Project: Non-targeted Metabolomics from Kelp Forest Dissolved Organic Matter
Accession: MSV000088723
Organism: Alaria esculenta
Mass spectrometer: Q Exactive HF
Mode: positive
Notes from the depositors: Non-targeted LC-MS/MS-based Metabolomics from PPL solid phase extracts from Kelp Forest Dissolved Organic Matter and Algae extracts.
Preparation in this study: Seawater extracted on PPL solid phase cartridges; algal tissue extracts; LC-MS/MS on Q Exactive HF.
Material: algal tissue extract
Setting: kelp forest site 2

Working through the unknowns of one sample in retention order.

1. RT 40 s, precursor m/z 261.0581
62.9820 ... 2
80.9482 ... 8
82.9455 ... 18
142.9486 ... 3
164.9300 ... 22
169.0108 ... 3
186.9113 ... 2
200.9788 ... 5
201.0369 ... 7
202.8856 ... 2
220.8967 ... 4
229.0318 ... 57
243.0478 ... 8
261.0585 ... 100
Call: C8H14NaO8+; most likely C8H14O8 as [M+Na]+. No structure assigned. (p = 0.90).
Chance of each structure for C8H14O8 [M+Na]+: mucic acid dimethyl ester, COC(=O)C(O)C(O)C(O)C(O)C(=O)OC: 0.15; COC1(C(=O)O)OC(CO)C(O)C(O)C1O: 0.09; something else: 0.76
Assigned peaks: m/z 169.0108 C5H6NaO5+ (C3H8O3 lost); m/z 201.0369 C6H10NaO6+ (C2H4O2 lost); m/z 229.0318 C7H10NaO7+ (CH4O lost); m/z 243.0478 C8H12NaO7+ (H2O lost); m/z 261.0585 C8H14NaO8+ (precursor)

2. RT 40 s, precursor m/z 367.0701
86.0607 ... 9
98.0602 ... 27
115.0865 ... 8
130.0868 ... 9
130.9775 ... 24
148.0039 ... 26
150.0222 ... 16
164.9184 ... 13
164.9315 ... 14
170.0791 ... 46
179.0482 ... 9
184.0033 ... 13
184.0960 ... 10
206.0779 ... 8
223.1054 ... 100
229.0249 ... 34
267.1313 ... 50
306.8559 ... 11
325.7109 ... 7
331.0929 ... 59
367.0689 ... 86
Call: By mass alone: 130.0868 C6H12NO2+, 115.0865 C5H11N2O+, 98.0602 C5H8NO+, 86.0607 C4H8NO+.

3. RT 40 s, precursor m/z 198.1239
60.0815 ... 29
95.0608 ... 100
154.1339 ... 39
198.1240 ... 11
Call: [M+H]+ of C9H15N3O2, probably Hercynine, C[N+](C)(C)C(Cc1cnc[nH]1)C(=O)[O-]. Class: Carboxylic acids and derivatives. (p = 0.71).
Chance of each structure for C9H15N3O2 [M+H]+: Hercynine, C[N+](C)(C)C(Cc1cnc[nH]1)C(=O)[O-]: 0.71; something else: 0.29
Assigned peaks: m/z 60.0815 C3H10N+ protonated trimethylamine; m/z 95.0608 C5H7N2+; m/z 154.1339 C8H16N3+ (CO2 lost); m/z 198.1240 C9H16N3O2+ (precursor)

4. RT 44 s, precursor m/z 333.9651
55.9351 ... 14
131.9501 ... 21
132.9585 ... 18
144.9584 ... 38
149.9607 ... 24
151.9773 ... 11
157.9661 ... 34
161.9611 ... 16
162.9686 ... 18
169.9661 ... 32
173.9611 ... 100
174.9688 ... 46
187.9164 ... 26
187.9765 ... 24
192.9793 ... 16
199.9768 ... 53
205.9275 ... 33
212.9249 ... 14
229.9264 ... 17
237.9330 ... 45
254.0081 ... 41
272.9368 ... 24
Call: Likely inorganic or metal-containing ion. (p = 0.65)

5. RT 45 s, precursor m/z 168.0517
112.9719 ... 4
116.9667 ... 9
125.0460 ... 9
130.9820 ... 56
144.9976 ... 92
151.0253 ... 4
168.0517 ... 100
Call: C5H6N5O2+; most likely C5H5N5O2 as [M+H]+. No structure assigned. Much of the strong signal is not assigned to this ion.

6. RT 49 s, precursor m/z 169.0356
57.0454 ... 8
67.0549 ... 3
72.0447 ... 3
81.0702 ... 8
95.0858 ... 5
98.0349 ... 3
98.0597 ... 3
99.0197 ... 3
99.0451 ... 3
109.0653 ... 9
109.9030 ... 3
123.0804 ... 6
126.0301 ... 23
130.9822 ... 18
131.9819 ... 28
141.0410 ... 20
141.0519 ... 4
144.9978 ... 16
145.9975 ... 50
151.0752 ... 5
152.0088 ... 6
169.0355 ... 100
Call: Best ion formula, uncertain: C5H5N4O3+.

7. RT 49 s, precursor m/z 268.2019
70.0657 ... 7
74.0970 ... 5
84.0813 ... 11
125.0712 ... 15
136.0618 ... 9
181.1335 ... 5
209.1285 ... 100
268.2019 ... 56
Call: Losses from the precursor: C3H9N to 209.1285. Formula candidates: C14H26N3O2+ (78% of fragment height). Top candidate: [M+H]+ of C14H25N3O2. Under C14H26N3O2+: peaks explained: 209.1285 C11H17N2O2+, 181.1335 C10H17N2O+, 125.0712 C6H9N2O+, 84.0813 C5H10N+, 74.0970 C4H12N+, 70.0657 C4H8N+.

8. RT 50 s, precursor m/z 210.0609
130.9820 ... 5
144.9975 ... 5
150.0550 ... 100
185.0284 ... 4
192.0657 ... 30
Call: Best ion formula, uncertain: C6H12NO7+. The call may need more than this one scan. Much of the strong signal is not assigned to this ion.

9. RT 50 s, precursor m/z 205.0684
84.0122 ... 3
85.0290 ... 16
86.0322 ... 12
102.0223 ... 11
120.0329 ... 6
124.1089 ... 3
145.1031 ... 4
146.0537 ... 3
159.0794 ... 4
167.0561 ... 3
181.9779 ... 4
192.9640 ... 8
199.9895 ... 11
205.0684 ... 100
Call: Best ion formula, uncertain: C6H14NaO6+. A better scan would help confirm this.

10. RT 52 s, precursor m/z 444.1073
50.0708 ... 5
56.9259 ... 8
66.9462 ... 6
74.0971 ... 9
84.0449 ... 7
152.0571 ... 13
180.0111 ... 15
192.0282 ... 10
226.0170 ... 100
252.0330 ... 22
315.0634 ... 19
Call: By mass alone: 84.0449 C4H6NO+, 74.0971 C4H12N+.

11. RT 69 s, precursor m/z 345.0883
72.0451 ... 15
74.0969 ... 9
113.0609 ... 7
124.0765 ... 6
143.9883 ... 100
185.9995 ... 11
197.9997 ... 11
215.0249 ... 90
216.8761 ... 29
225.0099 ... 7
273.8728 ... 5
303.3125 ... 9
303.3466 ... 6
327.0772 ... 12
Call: By mass alone: 124.0765 C7H10NO+, 74.0969 C4H12N+, 72.0451 C3H6NO+. Formula candidates: C15H18N2NaO4S+ (61% of fragment height); C11H22ClN2O6S+ (67% of fragment height).

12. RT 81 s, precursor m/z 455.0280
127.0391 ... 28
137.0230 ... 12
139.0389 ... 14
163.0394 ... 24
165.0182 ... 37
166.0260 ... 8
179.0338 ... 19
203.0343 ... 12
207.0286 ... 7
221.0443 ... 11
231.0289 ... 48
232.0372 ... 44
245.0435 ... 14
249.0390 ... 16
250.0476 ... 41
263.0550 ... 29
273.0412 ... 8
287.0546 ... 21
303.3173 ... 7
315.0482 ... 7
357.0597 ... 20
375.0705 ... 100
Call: Best ion formula, uncertain: C18H15O12S+. (p = 0.74).
Assigned peaks: m/z 127.0391 C6H7O3+; m/z 137.0230 C7H5O3+; m/z 139.0389 C7H7O3+; m/z 163.0394 C9H7O3+; m/z 165.0182 C8H5O4+; m/z 179.0338 C9H7O4+; m/z 203.0343 C11H7O4+; m/z 207.0286 C10H7O5+; m/z 221.0443 C11H9O5+; m/z 231.0289 C12H7O5+; m/z 232.0372 C12H8O5+•; m/z 250.0476 C12H10O6+•; m/z 263.0550 C13H11O6+; m/z 273.0412 C14H9O6+

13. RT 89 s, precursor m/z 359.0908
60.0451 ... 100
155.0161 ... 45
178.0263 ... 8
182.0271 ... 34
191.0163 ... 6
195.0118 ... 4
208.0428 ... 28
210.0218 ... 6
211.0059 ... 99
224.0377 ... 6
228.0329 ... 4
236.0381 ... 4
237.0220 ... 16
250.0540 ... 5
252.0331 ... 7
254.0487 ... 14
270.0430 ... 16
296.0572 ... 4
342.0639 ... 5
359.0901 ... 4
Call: C14H19N2O7S+; most likely C14H18N2O7S as [M+H]+. No structure assigned. (p = 0.80).
Chance of each structure for C14H18N2O7S [M+H]+: CC(=O)NC(Cc1cc(O)c(O)c(SCC(N)C(=O)O)c1)C(=O)O (in silico): 0.11; CC(=O)NC(Cc1ccc(O)c(O)c1SCC(N)C(=O)O)C(=O)O (in silico): 0.04; something else: 0.85
Assigned peaks: m/z 60.0451 C2H6NO+; m/z 155.0161 C7H7O2S+; m/z 182.0271 C8H8NO2S+; m/z 191.0163 C10H7O2S+; m/z 195.0118 C9H7O3S+; m/z 208.0428 C10H10NO2S+; m/z 210.0218 C9H8NO3S+; m/z 211.0059 C9H7O4S+; m/z 224.0377 C10H10NO3S+; m/z 228.0329 C9H10NO4S+; m/z 236.0381 C11H10NO3S+; m/z 237.0220 C11H9O4S+; m/z 250.0540 C12H12NO3S+; m/z 252.0331 C11H10NO4S+; m/z 254.0487 C11H12NO4S+; m/z 270.0430 C11H12NO5S+ (C3H7NO2 lost); m/z 359.0901 C14H19N2O7S+ (precursor)

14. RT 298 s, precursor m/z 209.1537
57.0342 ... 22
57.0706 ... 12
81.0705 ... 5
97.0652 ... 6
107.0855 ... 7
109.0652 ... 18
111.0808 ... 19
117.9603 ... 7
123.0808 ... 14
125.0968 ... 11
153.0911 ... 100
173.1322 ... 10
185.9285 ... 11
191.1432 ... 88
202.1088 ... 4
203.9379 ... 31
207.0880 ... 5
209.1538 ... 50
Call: C13H21O2+; most likely C13H20O2 as [M+H]+. No structure assigned. (p = 0.74).
Assigned peaks: m/z 57.0342 C3H5O+; m/z 57.0706 C4H9+; m/z 81.0705 C6H9+; m/z 97.0652 C6H9O+; m/z 107.0855 C8H11+; m/z 109.0652 C7H9O+; m/z 111.0808 C7H11O+ (C6H10O lost); m/z 123.0808 C8H11O+ (C5H10O lost); m/z 125.0968 C8H13O+ (C5H8O lost); m/z 153.0911 C9H13O2+ (C4H8 lost); m/z 173.1322 C13H17+ (2 H2O lost); m/z 191.1432 C13H19O+ (H2O lost); m/z 209.1538 C13H21O2+ (precursor)

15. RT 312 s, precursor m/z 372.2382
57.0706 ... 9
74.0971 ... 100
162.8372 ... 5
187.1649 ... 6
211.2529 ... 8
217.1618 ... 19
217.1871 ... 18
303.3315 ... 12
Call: Best ion formula, uncertain: C19H34NO6+. (p = 0.70).
Assigned peaks: m/z 57.0706 C4H9+; m/z 74.0971 C4H12N+

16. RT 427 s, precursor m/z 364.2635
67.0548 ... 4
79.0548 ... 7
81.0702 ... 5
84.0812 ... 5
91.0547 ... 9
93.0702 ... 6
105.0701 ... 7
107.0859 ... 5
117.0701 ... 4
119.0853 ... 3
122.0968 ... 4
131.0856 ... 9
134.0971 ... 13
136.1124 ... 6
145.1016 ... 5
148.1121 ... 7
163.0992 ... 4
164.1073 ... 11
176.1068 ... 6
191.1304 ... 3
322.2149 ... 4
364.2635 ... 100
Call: Best ion formula, uncertain: C25H34NO+. (p = 0.55).
Assigned peaks: m/z 67.0548 C5H7+; m/z 79.0548 C6H7+; m/z 81.0702 C6H9+; m/z 84.0812 C5H10N+; m/z 91.0547 C7H7+; m/z 93.0702 C7H9+; m/z 105.0701 C8H9+; m/z 107.0859 C8H11+; m/z 117.0701 C9H9+; m/z 119.0853 C9H11+; m/z 122.0968 C8H12N+; m/z 131.0856 C10H11+; m/z 134.0971 C9H12N+; m/z 136.1124 C9H14N+; m/z 145.1016 C11H13+; m/z 148.1121 C10H14N+; m/z 163.0992 C10H13NO+•; m/z 164.1073 C10H14NO+; m/z 176.1068 C11H14NO+; m/z 191.1304 C12H17NO+•; m/z 364.2635 C25H34NO+ (precursor)

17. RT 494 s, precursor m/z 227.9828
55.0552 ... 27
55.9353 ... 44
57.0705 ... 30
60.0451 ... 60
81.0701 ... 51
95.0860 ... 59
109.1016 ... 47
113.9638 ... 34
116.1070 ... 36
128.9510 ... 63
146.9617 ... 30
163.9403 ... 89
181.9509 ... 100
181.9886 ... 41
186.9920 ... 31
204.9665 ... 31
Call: Reads as iron adduct ion (FeC6H8N2O4+). A better scan would help confirm this. (p = 0.82)

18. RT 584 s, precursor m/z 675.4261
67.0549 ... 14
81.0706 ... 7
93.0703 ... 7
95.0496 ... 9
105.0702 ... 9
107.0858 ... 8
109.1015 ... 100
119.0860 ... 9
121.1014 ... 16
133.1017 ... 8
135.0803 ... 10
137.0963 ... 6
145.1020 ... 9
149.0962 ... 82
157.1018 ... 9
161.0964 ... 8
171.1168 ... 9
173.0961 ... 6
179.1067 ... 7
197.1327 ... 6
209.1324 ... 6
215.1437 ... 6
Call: [M+H]+ of C42H58O7; a weak lead is CC(=O)OC1CC(C)(C)C(=C=CC(=CC=CC(C)=CC=CC=C(C)C=CC=C(C)C(=O)CC23OC2(C)CC(O)CC3(C)C)CO)C(C)(O)C1 or something close to it. Class: Prenol lipids. (p = 0.52).
Chance of each structure for C42H58O7 [M+H]+: CC(=O)OC1CC(C)(C)C(=C=CC(=CC=CC(C)=CC=CC=C(C)C=CC=C(C)C(=O)CC23OC2(C)CC(O)CC3(C)C)CO)C(C)(O)C1: 0.26; CC(=O)OC1CC(C)(C)C(=C2OC2C(C)=CC=CC(C)=CC=CC=C(C)C=CC=C(C)C(=O)CC23OC2(C)CC(O)CC3(C)C)C(C)(O)C1: 0.04; something else: 0.70
Assigned peaks: m/z 67.0549 C5H7+; m/z 81.0706 C6H9+; m/z 93.0703 C7H9+; m/z 95.0496 C6H7O+; m/z 105.0702 C8H9+; m/z 107.0858 C8H11+; m/z 109.1015 C8H13+; m/z 119.0860 C9H11+; m/z 121.1014 C9H13+; m/z 133.1017 C10H13+; m/z 135.0803 C9H11O+; m/z 137.0963 C9H13O+; m/z 145.1020 C11H13+; m/z 149.0962 C10H13O+; m/z 157.1018 C12H13+; m/z 161.0964 C11H13O+; m/z 171.1168 C13H15+; m/z 173.0961 C12H13O+; m/z 179.1067 C11H15O2+; m/z 197.1327 C15H17+; m/z 209.1324 C16H17+; m/z 215.1437 C15H19O+

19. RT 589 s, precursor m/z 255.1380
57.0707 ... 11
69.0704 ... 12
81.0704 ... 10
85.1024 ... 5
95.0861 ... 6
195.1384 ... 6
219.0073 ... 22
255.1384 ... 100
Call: Best ion formula, uncertain: C17H19O2+. Possibly formed in the source. (p = 0.66).
Assigned peaks: m/z 57.0707 C4H9+; m/z 69.0704 C5H9+; m/z 81.0704 C6H9+; m/z 85.1024 C6H13+; m/z 95.0861 C7H11+; m/z 255.1384 C17H19O2+ (precursor)

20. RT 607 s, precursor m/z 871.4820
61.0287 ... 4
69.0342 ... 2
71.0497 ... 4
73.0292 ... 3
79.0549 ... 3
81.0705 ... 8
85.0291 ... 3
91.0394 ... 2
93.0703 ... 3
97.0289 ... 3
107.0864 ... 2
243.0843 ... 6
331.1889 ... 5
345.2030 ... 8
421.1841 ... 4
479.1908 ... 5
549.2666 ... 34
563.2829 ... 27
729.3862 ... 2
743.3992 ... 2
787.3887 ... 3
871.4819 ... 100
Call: Best ion formula, uncertain: C46H72NaO14+. (p = 0.67).
Assigned peaks: m/z 61.0287 C2H5O2+; m/z 69.0342 C4H5O+; m/z 71.0497 C4H7O+; m/z 73.0292 C3H5O2+; m/z 79.0549 C6H7+; m/z 81.0705 C6H9+; m/z 85.0291 C4H5O2+; m/z 91.0394 C3H7O3+; m/z 93.0703 C7H9+; m/z 97.0289 C5H5O2+; m/z 107.0864 C8H11+; m/z 243.0843 C9H16NaO6+; m/z 331.1889 C18H28NaO4+; m/z 421.1841 C20H30NaO8+; m/z 479.1908 C22H32NaO10+; m/z 563.2829 C28H44NaO10+; m/z 743.3992 C39H60NaO12+; m/z 787.3887 C40H60NaO14+ (C6H12 lost); m/z 871.4819 C46H72NaO14+ (precursor)

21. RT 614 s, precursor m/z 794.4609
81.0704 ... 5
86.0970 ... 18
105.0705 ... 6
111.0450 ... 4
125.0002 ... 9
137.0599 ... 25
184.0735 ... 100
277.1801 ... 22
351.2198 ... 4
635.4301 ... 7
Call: A weak lead: PS 36:7;O, C42H68NO11P, [M+H]+. (p = 0.54).
Assigned peaks: m/z 81.0704 C6H9+; m/z 86.0970 C5H12N+; m/z 105.0705 C8H9+; m/z 111.0450 C6H7O2+; m/z 125.0002 C2H6O4P+; m/z 137.0599 C8H9O2+; m/z 184.0735 C5H15NO4P+; m/z 277.1801 C17H25O3+; m/z 635.4301 C33H64O9P+

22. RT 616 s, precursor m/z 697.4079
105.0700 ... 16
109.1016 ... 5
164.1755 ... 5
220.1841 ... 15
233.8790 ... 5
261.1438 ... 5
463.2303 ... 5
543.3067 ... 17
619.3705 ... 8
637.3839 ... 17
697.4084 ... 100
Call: Composition C42H58NaO7+; not identified further. Another ion of the same compound would help confirm this.
